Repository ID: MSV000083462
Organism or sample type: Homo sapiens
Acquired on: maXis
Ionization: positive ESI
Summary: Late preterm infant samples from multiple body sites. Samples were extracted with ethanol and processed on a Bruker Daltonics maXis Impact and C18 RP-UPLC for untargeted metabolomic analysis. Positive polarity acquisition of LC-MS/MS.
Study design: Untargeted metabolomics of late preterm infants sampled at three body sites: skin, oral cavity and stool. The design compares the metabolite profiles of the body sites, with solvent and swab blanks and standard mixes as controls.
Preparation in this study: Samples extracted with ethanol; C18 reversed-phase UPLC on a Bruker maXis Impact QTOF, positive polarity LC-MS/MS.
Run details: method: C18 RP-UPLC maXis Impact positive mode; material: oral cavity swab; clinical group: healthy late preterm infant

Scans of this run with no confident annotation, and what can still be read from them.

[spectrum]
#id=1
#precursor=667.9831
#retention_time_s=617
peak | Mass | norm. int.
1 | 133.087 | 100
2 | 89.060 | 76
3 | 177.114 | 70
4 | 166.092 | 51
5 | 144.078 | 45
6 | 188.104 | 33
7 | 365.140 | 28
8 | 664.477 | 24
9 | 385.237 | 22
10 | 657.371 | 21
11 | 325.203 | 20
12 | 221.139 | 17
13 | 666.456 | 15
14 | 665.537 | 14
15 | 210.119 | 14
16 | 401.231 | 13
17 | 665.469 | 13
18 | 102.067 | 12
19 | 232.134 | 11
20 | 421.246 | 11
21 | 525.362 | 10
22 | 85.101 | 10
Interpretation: Low-mass fragments fit 89.060 C4H9O2+, 85.101 C6H13+.

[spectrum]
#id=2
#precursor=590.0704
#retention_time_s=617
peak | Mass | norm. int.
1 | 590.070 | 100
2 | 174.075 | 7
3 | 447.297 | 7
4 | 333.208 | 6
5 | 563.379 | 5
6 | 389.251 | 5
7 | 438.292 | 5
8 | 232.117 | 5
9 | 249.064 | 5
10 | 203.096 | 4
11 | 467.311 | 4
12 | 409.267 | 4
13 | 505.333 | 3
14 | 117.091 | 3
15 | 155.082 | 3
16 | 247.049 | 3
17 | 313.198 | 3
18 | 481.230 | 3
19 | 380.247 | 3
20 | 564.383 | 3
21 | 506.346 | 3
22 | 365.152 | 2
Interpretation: Low-mass fragments fit 155.082 C7H11N2O2+, 117.091 C6H13O2+.

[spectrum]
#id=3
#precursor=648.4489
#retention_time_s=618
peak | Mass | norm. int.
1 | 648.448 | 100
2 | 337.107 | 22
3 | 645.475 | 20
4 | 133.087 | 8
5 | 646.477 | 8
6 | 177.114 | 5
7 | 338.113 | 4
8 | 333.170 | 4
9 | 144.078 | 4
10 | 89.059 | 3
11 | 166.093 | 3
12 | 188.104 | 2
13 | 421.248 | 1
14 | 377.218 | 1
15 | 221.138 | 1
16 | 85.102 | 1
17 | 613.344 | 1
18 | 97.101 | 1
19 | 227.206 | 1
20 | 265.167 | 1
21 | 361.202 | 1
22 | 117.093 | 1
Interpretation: Low-mass fragments fit 133.087 C6H13O3+, 89.059 C4H9O2+.

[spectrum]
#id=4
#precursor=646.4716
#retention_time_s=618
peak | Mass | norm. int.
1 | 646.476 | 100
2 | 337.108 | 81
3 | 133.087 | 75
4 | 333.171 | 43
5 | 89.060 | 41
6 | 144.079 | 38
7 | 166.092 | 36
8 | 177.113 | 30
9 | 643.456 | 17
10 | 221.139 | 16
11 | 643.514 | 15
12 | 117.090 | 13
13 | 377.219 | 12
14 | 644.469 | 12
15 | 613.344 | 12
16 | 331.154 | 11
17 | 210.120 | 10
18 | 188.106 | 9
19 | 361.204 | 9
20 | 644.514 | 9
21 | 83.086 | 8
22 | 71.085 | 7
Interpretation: Low-mass fragments fit 89.060 C4H9O2+, 83.086 C6H11+, 71.085 C5H11+.

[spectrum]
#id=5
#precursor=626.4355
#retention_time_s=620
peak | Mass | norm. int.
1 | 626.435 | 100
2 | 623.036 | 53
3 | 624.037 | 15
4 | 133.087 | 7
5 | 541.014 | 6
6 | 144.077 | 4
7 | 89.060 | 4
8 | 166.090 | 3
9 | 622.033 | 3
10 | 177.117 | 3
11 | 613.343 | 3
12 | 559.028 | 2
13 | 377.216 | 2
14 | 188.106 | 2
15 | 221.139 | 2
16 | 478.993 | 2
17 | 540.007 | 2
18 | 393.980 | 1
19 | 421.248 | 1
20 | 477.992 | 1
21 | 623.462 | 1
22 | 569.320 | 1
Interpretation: Low-mass fragments fit 133.087 C6H13O3+, 89.060 C4H9O2+.

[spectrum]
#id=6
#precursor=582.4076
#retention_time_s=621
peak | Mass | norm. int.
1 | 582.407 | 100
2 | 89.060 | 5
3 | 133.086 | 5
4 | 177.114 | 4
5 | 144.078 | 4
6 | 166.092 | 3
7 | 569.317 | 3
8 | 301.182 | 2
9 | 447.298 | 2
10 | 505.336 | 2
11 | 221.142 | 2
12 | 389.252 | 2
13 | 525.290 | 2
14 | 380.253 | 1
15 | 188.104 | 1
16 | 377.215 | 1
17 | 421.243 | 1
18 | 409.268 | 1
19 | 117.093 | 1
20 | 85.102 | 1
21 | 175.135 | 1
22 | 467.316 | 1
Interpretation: Low-mass fragments fit 133.086 C6H13O3+, 89.060 C4H9O2+, 85.102 C6H13+.

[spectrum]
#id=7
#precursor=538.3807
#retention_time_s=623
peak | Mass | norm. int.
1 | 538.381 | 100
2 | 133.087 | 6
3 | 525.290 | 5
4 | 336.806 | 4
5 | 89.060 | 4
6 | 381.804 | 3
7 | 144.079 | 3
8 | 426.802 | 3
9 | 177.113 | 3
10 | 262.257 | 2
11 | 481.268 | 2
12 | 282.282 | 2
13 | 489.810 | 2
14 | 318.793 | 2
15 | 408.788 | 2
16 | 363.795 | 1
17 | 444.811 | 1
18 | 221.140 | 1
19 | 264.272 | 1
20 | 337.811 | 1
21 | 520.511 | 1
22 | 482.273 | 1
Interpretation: Low-mass fragments fit 133.087 C6H13O3+, 89.060 C4H9O2+.

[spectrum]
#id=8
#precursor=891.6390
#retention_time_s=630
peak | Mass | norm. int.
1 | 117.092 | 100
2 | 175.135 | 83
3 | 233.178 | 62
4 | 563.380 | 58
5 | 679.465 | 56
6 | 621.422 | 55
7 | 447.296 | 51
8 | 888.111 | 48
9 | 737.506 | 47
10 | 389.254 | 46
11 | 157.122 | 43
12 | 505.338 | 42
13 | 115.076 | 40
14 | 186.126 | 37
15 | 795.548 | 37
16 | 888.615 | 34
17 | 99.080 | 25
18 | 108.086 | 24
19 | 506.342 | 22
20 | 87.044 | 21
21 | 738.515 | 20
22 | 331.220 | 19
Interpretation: Low-mass fragments fit 117.092 C6H13O2+, 115.076 C6H11O2+, 87.044 C4H7O2+.
